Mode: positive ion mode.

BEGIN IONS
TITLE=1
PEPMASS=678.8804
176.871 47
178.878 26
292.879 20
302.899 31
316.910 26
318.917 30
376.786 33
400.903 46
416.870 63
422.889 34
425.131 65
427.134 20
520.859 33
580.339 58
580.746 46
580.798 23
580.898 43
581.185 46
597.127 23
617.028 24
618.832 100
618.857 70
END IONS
Reads as inorganic or metal-containing ion. (p = 0.65). Eluted at 28 s.

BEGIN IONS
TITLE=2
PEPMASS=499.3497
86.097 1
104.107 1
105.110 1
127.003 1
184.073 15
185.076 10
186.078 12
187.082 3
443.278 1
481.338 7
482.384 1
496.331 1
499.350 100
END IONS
Neutral losses: H2O to 481.338. Low-mass fragments fit 127.003 C5H3O4+, 104.107 C5H14NO+, 86.097 C5H12N+. Eluted at 87 s.

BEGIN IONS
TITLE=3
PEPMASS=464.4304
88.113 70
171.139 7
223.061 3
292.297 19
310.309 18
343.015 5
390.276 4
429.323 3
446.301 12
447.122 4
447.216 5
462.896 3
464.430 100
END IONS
Low-mass fragments fit 171.139 C10H19O2+, 88.113 C5H14N+. Eluted at 128 s.

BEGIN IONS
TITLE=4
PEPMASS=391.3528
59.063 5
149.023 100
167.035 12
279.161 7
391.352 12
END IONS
Composition C21H47N2O4+; not identified further. Another ion of the same compound would help confirm this. Eluted at 133 s.

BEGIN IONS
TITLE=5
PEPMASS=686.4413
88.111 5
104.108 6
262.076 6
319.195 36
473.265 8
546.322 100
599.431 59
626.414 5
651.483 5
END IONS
Tentative formulas, best first: C35H64N3O8S+ 0.21. Low-mass fragments fit 104.108 C5H14NO+. Eluted at 111 s.

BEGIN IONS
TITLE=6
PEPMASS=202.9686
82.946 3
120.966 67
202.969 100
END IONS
Likely salt cluster ion: C2H6O6PNa2+. (p = 0.97). Eluted at 20 s.

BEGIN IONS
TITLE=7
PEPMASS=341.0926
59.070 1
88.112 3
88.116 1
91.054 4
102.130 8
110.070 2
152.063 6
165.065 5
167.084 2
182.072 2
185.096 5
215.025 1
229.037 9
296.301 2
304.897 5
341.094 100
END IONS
Low-mass fragments fit 91.054 C7H7+, 88.112 C5H14N+. Often a marker: 91.054 (benzyl or tropylium); isomers are possible. Eluted at 248 s.

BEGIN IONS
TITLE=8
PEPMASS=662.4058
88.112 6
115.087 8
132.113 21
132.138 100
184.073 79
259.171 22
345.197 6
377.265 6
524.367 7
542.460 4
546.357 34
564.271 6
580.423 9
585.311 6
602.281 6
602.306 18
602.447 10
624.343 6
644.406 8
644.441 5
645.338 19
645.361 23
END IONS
Low-mass fragments fit 132.138 C7H18NO+, 132.113 C5H14N3O+, 115.087 C5H11N2O+, 88.112 C5H14N+. Eluted at 135 s.

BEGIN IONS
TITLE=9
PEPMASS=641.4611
59.062 1
133.095 1
219.180 2
251.121 1
251.184 2
286.301 1
332.295 10
413.263 5
414.267 2
436.412 2 C26H55NNaO2+
448.385 4
458.398 8 C28H53NNaO2+
505.214 1
521.244 1
537.239 2
554.171 1
581.254 3
581.280 3
581.367 2
582.388 18 C30H58NNaO6P+ (C3H9N lost)
597.316 2
641.462 100 C33H67N2NaO6P+ precursor
END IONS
A weak lead: SM 28:1;O2, C33H67N2O6P, [M+Na]+. Another ion of the same compound would help confirm this. (p = 0.68). Eluted at 216 s.

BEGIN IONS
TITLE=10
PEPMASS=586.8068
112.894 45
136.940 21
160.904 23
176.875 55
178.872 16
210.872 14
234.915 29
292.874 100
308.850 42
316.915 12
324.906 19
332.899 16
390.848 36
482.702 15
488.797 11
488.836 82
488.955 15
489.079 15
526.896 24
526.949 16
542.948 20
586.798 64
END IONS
Reads as inorganic or metal-containing ion. (p = 0.80). Eluted at 27 s.

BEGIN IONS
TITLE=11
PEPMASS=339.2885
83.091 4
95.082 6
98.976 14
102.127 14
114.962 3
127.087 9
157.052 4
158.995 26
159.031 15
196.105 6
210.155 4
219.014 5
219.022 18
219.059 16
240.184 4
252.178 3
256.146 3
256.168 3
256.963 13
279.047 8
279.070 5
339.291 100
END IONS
Ion formula probably C21H39O3+. This scan alone may not settle the call. Eluted at 174 s.

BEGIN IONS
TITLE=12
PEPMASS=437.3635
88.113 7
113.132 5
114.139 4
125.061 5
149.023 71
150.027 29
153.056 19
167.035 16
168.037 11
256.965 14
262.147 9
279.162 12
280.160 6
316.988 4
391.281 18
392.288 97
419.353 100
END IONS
Ion formula probably C27H49O4+. Another ion of the same compound would help confirm this. Eluted at 208 s.

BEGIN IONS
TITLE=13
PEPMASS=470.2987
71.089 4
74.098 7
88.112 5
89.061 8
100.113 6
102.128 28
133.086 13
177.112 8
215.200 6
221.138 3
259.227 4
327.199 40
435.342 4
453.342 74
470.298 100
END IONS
Low-mass fragments fit 102.128 C6H16N+, 100.113 C6H14N+, 89.061 C4H9O2+, 88.112 C5H14N+. Eluted at 53 s.

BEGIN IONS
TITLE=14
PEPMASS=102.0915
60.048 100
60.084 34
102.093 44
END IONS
Ion formula probably C5H12NO+. Eluted at 189 s.

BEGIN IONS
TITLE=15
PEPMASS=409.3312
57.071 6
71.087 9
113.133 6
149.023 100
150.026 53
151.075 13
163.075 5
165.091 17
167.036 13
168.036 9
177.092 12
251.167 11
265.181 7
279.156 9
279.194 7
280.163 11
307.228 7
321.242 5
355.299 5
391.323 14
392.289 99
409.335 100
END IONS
Low-mass fragments fit 113.133 C8H17+, 57.071 C4H9+. Eluted at 296 s.

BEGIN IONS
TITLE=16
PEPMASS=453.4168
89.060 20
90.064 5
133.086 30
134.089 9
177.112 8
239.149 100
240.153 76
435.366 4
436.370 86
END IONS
Low-mass fragments fit 133.086 C6H13O3+, 89.060 C4H9O2+. Often a marker: 133.086 (polyethylene glycol unit), 89.060 (polyethylene glycol unit); isomers are possible. Eluted at 153 s.

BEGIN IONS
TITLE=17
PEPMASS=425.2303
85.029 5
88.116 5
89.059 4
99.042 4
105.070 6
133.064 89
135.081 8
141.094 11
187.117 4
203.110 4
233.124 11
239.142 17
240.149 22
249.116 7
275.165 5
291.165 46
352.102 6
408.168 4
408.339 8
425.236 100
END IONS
Low-mass fragments fit 135.081 C9H11O+, 105.070 C8H9+, 85.029 C4H5O2+. Eluted at 72 s.

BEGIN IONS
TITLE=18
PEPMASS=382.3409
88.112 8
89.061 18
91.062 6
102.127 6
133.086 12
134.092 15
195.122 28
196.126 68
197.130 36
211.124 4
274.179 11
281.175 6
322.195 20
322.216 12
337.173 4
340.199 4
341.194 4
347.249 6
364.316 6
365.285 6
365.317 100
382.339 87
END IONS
Low-mass fragments fit 89.061 C4H9O2+, 88.112 C5H14N+. Often a marker: 89.061 (polyethylene glycol unit); isomers are possible. Eluted at 107 s.

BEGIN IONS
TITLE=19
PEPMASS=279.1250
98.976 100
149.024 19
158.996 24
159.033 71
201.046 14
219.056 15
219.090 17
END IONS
Reads as metal adduct ion. (p = 0.56). Eluted at 38 s.

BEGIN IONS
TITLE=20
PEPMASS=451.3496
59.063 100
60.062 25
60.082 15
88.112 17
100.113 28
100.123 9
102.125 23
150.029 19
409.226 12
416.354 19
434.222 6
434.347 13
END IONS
Low-mass fragments fit 100.113 C6H14N+, 88.112 C5H14N+. Eluted at 297 s.

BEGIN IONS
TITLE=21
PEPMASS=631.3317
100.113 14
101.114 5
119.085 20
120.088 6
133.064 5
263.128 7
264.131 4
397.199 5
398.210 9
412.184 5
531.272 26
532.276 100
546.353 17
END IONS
Low-mass fragments fit 119.085 C9H11+, 100.113 C6H14N+. Eluted at 152 s.

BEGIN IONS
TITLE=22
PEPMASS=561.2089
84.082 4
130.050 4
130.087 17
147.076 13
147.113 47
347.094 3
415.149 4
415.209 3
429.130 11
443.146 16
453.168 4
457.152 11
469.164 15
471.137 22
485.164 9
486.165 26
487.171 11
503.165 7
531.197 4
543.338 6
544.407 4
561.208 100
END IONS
Low-mass fragments fit 147.113 C6H15N2O2+, 147.076 C5H11N2O3+, 130.087 C6H12NO2+, 130.050 C5H8NO3+. Eluted at 35 s.

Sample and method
Source: Rattus norvegicus
Study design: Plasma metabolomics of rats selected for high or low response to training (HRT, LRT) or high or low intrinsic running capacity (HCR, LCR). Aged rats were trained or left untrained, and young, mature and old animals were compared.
Method: RP LC-QTOF
Strain: low responder to training (LRT)
Sex: Female
Time: 106 week of age
Treatment: 8 weeks exercise training
Material: plasma
Dataset: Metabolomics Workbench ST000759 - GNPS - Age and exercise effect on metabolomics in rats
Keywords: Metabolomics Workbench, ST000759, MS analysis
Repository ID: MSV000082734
